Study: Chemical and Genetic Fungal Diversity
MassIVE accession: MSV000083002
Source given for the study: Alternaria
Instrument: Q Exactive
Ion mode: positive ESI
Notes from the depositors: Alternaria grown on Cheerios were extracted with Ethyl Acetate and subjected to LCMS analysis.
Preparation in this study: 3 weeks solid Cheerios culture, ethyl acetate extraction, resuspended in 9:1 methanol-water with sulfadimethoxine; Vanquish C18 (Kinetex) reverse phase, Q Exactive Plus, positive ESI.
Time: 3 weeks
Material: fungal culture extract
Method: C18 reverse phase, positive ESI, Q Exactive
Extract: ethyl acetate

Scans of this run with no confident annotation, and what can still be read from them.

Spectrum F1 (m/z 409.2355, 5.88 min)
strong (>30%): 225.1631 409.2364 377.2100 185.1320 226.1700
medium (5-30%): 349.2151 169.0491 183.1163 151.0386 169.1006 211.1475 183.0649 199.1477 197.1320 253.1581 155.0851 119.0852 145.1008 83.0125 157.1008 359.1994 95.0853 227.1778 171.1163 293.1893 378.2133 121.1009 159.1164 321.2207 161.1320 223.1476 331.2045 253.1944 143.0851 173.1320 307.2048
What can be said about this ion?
Neutral losses: CH4O to 377.2100, C2H4O2 to 349.2151. Fragment formulas: 377.2100 C25H29O3+, 225.1631 C17H21+, 185.1320 C14H17+. Tentative composition C26H33O4+. (p = 0.77)

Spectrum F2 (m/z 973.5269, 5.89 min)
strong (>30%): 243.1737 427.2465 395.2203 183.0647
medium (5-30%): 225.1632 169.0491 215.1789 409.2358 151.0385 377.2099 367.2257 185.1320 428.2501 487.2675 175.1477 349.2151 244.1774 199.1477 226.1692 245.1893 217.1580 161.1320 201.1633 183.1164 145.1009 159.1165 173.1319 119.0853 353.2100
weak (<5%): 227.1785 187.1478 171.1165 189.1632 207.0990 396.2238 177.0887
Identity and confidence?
Tentative composition C46H84N2NaO14P2+. Another ion of the same compound would help confirm this. (p = 0.58)

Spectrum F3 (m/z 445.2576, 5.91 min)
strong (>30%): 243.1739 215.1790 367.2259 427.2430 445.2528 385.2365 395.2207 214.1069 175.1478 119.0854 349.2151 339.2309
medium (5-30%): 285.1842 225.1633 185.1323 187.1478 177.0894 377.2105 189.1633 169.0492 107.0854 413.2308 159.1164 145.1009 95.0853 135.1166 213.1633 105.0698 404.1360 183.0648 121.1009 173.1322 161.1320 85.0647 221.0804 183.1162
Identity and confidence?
Neutral losses: CH4O to 413.2308, C2H4O2 to 385.2365. Tentative formulas, best first: C26H37O6+ (85% of fragment height). Assuming C26H37O6+: fragment formulas: 385.2365 C24H33O4+, 367.2259 C24H31O3+, 243.1739 C17H23O+, 215.1790 C16H23+. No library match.

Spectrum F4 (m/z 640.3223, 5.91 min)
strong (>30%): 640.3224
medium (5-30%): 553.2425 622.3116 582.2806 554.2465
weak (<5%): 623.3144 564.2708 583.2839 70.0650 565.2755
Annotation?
Neutral losses: H2O to 622.3116. Tentative composition C37H47NNaO7+. Another ion of the same compound would help confirm this. (p = 0.70)

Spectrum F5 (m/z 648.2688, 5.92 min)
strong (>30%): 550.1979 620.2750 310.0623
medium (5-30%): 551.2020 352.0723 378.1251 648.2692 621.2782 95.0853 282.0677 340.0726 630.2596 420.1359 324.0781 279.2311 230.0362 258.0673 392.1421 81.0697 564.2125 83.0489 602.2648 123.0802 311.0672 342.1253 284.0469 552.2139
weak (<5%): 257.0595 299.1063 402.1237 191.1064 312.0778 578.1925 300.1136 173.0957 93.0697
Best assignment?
Neutral losses: CO to 620.2750. Tentative formulas, best first: C38H38N3O7+ (89% of fragment height). Top candidate: [M+H]+ of C38H37N3O7. Assuming C38H38N3O7+: peaks explained: 630.2596 C38H36N3O6+, 620.2750 C37H38N3O6+, 392.1421 C30H18N+, 95.0853 C7H11+. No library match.

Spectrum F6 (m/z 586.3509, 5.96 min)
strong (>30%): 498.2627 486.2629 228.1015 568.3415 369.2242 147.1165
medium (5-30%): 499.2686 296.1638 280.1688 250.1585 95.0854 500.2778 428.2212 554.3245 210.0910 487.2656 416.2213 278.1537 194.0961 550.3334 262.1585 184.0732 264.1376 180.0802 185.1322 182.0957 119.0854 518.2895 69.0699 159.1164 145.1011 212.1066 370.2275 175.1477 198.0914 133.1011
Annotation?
Neutral losses: H2O to 568.3415, CH4O to 554.3245. Tentative composition C37H48NO5+. Another ion of the same compound would help confirm this. (p = 0.78)

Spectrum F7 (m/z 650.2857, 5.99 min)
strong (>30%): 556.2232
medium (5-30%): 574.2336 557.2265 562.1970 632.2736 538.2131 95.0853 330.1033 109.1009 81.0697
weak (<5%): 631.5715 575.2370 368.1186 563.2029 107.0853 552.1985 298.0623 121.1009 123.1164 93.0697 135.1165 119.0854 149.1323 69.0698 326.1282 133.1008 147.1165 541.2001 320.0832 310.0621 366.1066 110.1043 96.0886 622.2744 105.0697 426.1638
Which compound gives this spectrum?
Low-mass fragments fit 109.1009 C8H13+, 95.0853 C7H11+, 81.0697 C6H9+. No formula scored well. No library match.

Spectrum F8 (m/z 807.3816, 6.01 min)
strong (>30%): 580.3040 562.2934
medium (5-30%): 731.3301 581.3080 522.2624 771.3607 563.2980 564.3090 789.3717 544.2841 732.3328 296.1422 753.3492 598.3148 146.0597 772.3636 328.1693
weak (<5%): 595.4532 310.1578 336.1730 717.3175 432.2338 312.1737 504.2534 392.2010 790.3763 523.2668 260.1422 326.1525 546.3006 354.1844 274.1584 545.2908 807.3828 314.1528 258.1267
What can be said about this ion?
Neutral losses: H2O to 789.3717, 2 H2O to 771.3607. No formula scored well. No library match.

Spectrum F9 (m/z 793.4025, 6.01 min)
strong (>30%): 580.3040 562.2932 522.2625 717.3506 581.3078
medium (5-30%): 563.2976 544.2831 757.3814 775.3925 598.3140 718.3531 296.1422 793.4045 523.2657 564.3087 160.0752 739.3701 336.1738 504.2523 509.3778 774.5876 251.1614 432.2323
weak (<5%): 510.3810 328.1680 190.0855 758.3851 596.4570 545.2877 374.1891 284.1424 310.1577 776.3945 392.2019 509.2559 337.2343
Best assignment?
Neutral losses: H2O to 775.3925, 2 H2O to 757.3814. No formula scored well. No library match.

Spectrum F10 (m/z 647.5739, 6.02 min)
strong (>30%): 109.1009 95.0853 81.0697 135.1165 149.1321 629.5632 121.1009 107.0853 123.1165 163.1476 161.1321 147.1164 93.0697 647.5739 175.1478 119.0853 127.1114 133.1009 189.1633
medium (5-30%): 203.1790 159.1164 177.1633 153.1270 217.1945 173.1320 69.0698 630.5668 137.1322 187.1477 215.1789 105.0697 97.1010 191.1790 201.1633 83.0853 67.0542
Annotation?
Neutral losses: H2O to 629.5632. Fragments: 629.5632 C45H73O+, 149.1321 C11H17+, 135.1165 C10H15+, 109.1009 C8H13+, 95.0853 C7H11+, 81.0697 C6H9+. Tentative composition C45H75O2+. Class: Steroids and steroid derivatives. (p = 0.58)

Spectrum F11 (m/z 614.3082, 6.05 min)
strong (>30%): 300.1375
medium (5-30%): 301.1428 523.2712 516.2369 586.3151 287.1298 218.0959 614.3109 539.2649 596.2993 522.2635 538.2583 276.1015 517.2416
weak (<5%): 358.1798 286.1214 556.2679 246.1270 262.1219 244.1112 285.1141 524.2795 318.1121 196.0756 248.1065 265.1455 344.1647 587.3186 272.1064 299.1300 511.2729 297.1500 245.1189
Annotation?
Tentative formulas, best first: C37H44NO7+ (96% of fragment height). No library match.

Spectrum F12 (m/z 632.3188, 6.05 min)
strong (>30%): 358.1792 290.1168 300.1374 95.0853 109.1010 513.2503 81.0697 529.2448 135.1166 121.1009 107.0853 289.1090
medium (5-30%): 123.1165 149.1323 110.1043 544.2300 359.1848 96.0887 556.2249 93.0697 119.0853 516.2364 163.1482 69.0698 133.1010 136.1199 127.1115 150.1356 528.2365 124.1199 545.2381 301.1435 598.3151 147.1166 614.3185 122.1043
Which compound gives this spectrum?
Low-mass fragments fit 135.1166 C10H15+, 121.1009 C9H13+, 109.1010 C8H13+, 95.0853 C7H11+, 81.0697 C6H9+. No formula scored well. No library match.

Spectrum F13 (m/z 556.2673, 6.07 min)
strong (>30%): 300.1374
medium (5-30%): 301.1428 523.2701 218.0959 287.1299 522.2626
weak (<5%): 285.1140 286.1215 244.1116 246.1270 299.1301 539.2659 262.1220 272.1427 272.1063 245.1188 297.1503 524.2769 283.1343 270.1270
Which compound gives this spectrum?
Tentative formulas, best first: C34H38NO6+ (100% of fragment height). Assuming C34H38NO6+: fragment formulas: 300.1374 C21H18NO+, 286.1215 C20H16NO+, 218.0959 C16H12N+. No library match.

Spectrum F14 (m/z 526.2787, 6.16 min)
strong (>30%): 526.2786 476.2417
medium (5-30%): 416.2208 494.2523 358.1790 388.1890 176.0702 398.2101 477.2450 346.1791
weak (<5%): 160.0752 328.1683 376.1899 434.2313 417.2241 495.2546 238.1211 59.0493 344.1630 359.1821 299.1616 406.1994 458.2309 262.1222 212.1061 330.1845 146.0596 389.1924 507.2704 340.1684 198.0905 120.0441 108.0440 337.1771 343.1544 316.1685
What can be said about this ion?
Neutral losses: CH4O to 494.2523. Low-mass fragments fit 59.0493 C3H7O+. No formula scored well. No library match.

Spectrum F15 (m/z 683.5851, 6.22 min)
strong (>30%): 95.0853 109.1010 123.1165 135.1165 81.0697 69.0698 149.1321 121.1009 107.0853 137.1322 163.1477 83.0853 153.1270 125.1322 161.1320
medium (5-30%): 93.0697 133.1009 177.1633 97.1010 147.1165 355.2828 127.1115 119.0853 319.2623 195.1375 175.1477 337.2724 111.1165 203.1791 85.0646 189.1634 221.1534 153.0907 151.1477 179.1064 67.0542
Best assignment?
Low-mass fragments fit 135.1165 C10H15+, 123.1165 C9H15+, 109.1010 C8H13+, 95.0853 C7H11+, 81.0697 C6H9+. Tentative formulas, best first: C47H75N2O+ (100% of fragment height). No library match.

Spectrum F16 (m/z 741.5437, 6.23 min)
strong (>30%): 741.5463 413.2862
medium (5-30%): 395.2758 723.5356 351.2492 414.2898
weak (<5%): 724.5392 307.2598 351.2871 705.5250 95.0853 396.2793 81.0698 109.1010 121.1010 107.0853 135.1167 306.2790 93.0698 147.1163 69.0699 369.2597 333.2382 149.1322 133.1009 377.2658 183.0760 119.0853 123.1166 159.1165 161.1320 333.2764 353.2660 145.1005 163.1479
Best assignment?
Low-mass fragments fit 109.1010 C8H13+, 95.0853 C7H11+, 81.0698 C6H9+. No formula scored well. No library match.
